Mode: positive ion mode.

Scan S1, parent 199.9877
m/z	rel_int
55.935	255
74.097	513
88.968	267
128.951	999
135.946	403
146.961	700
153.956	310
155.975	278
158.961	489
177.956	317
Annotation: Likely inorganic or metal-containing ion. Confidence 0.80. Eluted at 0.1 min.

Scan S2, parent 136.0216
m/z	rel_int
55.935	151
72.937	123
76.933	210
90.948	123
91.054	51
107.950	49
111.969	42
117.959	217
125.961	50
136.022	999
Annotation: Likely inorganic or metal-containing ion. Confidence 0.80. Eluted at 0.1 min.

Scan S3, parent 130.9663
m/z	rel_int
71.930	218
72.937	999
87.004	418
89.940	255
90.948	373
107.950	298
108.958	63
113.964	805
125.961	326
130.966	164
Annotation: Likely inorganic or metal-containing ion. Confidence 0.80. Eluted at 0.1 min.

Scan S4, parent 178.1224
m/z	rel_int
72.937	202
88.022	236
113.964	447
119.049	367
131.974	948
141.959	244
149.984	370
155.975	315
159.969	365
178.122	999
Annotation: The ion is C11H16NO+. Some main peaks are unassigned, so the spectrum may be mixed. Eluted at 0.1 min.

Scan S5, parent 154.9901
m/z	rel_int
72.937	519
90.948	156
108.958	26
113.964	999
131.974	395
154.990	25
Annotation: Likely inorganic or metal-containing ion. Confidence 0.80. Eluted at 0.1 min.

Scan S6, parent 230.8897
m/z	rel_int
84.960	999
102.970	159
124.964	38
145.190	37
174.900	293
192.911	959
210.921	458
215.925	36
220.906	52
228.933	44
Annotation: Likely inorganic or metal-containing ion. Confidence 0.80. Eluted at 0.1 min.

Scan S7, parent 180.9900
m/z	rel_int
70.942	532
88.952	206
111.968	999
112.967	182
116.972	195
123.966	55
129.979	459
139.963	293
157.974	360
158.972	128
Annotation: Likely inorganic or metal-containing ion. Confidence 0.80. Eluted at 0.1 min.

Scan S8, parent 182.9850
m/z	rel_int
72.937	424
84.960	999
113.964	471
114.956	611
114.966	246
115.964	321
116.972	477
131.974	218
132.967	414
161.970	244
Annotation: Likely inorganic or metal-containing ion. Confidence 0.80. Eluted at 0.2 min.

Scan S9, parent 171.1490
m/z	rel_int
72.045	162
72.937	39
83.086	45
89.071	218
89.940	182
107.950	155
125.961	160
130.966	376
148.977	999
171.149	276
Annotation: Tentative composition C9H19N2O+. Some main peaks are unassigned, so the spectrum may be mixed. Eluted at 0.2 min.

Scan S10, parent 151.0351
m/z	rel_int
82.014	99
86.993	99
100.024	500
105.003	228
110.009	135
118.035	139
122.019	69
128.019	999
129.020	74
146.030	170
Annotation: Likely magnesium adduct ion: MgC5H7N2O2+. Confidence 0.79. Eluted at 0.2 min.

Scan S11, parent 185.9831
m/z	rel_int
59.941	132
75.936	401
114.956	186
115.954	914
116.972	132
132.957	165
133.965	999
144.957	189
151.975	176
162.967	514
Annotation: Likely inorganic or metal-containing ion. Confidence 0.80. Eluted at 0.2 min.

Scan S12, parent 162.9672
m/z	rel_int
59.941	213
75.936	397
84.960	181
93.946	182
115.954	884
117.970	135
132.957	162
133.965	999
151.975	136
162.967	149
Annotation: Likely inorganic or metal-containing ion. Confidence 0.80. Eluted at 0.2 min.

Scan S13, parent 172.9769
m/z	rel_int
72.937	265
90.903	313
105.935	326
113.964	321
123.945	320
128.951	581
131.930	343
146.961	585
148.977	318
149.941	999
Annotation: Likely inorganic or metal-containing ion. Confidence 0.80. Eluted at 0.3 min.

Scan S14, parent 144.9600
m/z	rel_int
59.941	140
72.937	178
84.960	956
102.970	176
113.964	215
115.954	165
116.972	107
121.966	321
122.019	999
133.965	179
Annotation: Likely inorganic or metal-containing ion. Confidence 0.80. Eluted at 0.3 min.

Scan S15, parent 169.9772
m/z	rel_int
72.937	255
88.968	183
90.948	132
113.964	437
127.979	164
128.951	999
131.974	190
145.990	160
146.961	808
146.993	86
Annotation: Likely inorganic or metal-containing ion. Confidence 0.80. Eluted at 0.3 min.

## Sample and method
Acquired on: Q Exactive
Preparation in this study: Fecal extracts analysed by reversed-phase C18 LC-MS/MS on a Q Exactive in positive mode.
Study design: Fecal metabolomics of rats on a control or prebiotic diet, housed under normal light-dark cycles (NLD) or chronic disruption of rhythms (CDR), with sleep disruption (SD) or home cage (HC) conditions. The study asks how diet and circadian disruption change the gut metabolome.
Run type: standard
Study: ONR Primary - Rat - fecal
Keywords: ONR, Stool, metabolomics, sleep, GNPS
